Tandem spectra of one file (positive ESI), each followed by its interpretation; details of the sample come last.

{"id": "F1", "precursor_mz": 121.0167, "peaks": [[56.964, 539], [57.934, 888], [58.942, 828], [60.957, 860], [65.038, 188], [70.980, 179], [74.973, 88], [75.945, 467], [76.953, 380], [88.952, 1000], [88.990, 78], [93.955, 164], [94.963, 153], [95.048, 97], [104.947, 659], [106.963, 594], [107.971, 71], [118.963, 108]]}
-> Reads as inorganic or metal-containing ion. tR 1049 s.

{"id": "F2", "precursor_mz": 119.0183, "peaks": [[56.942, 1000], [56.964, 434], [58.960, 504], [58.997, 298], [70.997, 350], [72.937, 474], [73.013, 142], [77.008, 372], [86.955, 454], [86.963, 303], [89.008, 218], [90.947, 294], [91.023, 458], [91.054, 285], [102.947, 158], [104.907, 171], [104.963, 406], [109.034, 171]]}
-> Reads as inorganic or metal-containing ion. This scan alone may not settle the call. tR 1044 s.

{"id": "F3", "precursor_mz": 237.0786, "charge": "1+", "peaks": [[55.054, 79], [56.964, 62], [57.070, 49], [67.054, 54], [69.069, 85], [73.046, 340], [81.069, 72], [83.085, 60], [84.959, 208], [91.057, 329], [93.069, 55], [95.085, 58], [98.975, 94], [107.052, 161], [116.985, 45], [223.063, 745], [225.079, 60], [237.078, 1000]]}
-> Reads as siloxane background ion. tR 1054 s.

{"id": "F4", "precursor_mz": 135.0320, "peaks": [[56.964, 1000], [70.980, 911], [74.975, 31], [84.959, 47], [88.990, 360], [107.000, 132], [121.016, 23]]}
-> Losses from the precursor: C2H4 to 107.000, C2H6O to 88.990. No confident formula. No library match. tR 1047 s.

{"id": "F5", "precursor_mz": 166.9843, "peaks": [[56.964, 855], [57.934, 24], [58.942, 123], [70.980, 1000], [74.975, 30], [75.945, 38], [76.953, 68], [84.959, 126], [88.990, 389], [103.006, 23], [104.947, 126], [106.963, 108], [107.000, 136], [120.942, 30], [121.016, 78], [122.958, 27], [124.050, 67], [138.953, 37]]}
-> Reads as inorganic or metal-containing ion. tR 1049 s.

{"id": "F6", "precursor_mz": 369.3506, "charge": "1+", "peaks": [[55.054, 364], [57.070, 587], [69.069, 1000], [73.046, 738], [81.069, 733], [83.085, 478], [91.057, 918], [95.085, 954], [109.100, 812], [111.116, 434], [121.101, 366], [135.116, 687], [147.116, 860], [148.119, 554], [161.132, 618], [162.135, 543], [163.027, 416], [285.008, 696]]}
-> Ion formula C27H45+; adduct and structure open. This scan alone may not settle the call. tR 1048 s.
Possible structures (probability): Cholesterol, CC(C)CCCC(C)C1CCC2C3CC=C4CC(O)CCC4(C)C3CCC12C as [M+H-H2O]+ 10% | 9,10-seco-5,7,10(19)-cholestatriene, C=C1CCCCC1=CC=C1CCCC2(C)C1CCC2C(C)CCCC(C)C as [M+H]+ 3% | none of these 87%
Peak assignments: m/z 55.054 C4H7+ | m/z 57.070 C4H9+ | m/z 69.069 C5H9+ | m/z 81.069 C6H9+ | m/z 83.085 C6H11+ | m/z 95.085 C7H11+ | m/z 109.100 C8H13+ | m/z 111.116 C8H15+ | m/z 121.101 C9H13+ | m/z 135.116 C10H15+ | m/z 147.116 C11H15+ | m/z 161.132 C12H17+

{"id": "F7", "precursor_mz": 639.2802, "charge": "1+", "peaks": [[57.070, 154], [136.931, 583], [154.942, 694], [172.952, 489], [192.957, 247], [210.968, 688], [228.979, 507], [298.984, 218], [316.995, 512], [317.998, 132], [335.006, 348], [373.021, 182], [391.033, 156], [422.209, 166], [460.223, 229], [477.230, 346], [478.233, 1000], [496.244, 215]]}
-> Small ions: 57.070 C4H9+. No confident formula. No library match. tR 1045 s.

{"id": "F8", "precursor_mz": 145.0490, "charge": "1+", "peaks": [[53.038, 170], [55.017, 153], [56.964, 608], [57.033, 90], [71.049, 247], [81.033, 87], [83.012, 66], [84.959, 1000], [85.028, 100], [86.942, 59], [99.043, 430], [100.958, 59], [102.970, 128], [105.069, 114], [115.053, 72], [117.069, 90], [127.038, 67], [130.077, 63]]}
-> Ion formula C6H9O4+; adduct and structure open. Much of the strong signal is not assigned to this ion. tR 1052 s.

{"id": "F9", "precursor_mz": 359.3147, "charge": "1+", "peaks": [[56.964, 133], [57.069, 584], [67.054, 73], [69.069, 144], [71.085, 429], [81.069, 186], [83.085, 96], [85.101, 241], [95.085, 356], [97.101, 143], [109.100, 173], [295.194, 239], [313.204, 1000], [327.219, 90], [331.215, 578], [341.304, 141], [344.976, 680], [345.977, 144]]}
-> Ion formula C21H43O4+; adduct and structure open. Much of the strong signal is not assigned to this ion. tR 1053 s.

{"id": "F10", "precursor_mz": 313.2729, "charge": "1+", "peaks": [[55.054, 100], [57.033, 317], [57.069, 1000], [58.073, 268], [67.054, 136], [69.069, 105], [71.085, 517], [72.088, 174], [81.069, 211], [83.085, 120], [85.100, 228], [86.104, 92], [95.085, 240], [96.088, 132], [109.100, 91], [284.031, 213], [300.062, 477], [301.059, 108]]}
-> Probably MG 16:0, C19H38O4, as [M+H-H2O]+. tR 1052 s.
Peak assignments: m/z 55.054 C4H7+ | m/z 57.033 C3H5O+ | m/z 57.069 C4H9+ | m/z 67.054 C5H7+ | m/z 69.069 C5H9+ | m/z 71.085 C5H11+ | m/z 81.069 C6H9+ | m/z 83.085 C6H11+ | m/z 85.100 C6H13+ | m/z 95.085 C7H11+ | m/z 109.100 C8H13+

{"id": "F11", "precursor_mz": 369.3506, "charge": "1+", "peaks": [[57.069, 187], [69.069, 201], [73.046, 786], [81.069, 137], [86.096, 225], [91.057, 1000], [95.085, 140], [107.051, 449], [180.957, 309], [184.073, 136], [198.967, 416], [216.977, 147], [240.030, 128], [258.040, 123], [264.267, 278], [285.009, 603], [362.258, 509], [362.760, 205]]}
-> Small ions: 95.085 C7H11+, 86.096 C5H12N+, 81.069 C6H9+, 69.069 C5H9+, 57.069 C4H9+. No confident formula. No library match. tR 1055 s.

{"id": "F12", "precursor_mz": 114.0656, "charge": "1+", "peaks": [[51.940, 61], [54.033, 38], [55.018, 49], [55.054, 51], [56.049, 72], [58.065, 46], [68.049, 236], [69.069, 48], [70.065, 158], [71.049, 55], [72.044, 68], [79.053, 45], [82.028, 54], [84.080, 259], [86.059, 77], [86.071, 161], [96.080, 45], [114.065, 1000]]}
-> Ion C4H8N3O+, likely [M+H]+ of C4H7N3O; structure open. tR 1044 s.

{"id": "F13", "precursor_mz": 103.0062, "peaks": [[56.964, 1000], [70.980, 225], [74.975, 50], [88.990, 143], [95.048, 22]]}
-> Reads as inorganic or metal-containing ion. tR 1052 s.

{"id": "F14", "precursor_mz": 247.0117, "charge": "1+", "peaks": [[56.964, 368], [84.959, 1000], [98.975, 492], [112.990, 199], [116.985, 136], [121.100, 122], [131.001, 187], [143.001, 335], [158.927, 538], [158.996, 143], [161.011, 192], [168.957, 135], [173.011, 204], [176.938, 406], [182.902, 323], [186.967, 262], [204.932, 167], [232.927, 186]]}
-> Probably not a sample metabolite as such: calcium adduct ion, CaC7H11O7+. tR 1055 s.

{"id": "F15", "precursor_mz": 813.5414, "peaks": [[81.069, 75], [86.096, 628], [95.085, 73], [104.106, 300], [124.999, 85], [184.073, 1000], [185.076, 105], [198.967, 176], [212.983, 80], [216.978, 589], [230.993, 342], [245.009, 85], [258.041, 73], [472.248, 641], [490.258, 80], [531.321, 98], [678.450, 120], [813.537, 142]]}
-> Small ions: 104.106 C5H14NO+, 95.085 C7H11+, 86.096 C5H12N+, 81.069 C6H9+. Often a marker: 104.106 (choline); isomers are possible. No confident formula. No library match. tR 1050 s.

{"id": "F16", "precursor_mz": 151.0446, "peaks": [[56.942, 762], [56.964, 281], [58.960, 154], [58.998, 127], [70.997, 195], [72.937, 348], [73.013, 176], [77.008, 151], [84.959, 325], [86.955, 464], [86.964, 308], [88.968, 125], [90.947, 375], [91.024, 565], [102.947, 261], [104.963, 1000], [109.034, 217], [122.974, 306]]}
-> Losses from the precursor: C2H2O to 109.034, C2H4O2 to 91.024. No confident formula. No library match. tR 1053 s.

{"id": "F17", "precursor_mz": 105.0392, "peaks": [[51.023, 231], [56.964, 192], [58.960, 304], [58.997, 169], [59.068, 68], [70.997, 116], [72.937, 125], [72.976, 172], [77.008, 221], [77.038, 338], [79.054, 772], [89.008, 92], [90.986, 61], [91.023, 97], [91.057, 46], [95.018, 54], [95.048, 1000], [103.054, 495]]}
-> Losses from the precursor: C2H4 to 77.008, C2H6O to 58.997. No confident formula. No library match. tR 1046 s.

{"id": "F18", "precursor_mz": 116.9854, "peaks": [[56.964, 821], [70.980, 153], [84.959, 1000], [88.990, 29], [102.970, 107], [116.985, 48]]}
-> Reads as inorganic or metal-containing ion. tR 1048 s.

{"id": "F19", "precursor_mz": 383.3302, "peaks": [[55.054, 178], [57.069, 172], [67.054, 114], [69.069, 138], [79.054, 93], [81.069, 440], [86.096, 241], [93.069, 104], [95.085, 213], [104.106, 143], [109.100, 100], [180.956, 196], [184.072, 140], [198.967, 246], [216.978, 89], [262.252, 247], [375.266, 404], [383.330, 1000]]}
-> Small ions: 109.100 C8H13+, 104.106 C5H14NO+, 95.085 C7H11+, 93.069 C7H9+, 86.096 C5H12N+, 81.069 C6H9+, 79.054 C6H7+, 69.069 C5H9+, 67.054 C5H7+, 57.069 C4H9+, 55.054 C4H7+. Often a marker: 104.106 (choline); isomers are possible. No confident formula. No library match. tR 1053 s.

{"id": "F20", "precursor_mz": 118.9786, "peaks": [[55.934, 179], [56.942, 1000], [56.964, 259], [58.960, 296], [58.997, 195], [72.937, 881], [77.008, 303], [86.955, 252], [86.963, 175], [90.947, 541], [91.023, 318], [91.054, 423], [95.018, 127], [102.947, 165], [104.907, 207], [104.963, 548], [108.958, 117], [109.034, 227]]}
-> Reads as inorganic or metal-containing ion. tR 1053 s.

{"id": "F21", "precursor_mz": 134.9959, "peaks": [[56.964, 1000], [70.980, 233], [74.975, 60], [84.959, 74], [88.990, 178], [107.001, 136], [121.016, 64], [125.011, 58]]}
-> Probably not a sample metabolite as such: calcium adduct ion, CaC2H7O4+. tR 1054 s.

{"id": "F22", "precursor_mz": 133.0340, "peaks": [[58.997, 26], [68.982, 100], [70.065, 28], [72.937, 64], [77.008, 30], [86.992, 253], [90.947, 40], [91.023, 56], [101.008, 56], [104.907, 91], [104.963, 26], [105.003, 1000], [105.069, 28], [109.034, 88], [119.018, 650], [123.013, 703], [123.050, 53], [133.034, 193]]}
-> Probably not a sample metabolite as such: magnesium adduct ion, MgC3H9O4+. tR 1046 s.

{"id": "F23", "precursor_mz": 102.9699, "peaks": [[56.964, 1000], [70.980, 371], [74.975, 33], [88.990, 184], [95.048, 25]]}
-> Probably not a sample metabolite as such: calcium adduct ion, CaCH3O3+. tR 1054 s.

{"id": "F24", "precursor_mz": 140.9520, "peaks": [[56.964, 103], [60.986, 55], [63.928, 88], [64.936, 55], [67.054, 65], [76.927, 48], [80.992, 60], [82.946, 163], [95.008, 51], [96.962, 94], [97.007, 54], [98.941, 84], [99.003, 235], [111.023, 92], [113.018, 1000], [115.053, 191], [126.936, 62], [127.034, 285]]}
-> No confident formula. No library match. tR 1055 s.

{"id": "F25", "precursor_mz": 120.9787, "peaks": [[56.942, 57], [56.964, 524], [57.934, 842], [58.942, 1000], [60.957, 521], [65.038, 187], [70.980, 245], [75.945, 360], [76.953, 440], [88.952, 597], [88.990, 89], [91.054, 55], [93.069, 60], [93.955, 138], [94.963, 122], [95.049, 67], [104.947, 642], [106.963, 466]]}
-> Reads as inorganic or metal-containing ion. tR 1054 s.

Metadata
Organism: Homo sapiens
Acquired on: Orbitrap Fusion Lumos
Preparation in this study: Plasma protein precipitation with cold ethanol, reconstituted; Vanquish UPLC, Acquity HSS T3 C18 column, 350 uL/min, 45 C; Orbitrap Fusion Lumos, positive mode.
Material: plasma (NIST RM 8231 suite)
Extract: cold ethanol protein precipitation
Group: suite 2 material C
Method: C18 HSS T3, positive mode
Project: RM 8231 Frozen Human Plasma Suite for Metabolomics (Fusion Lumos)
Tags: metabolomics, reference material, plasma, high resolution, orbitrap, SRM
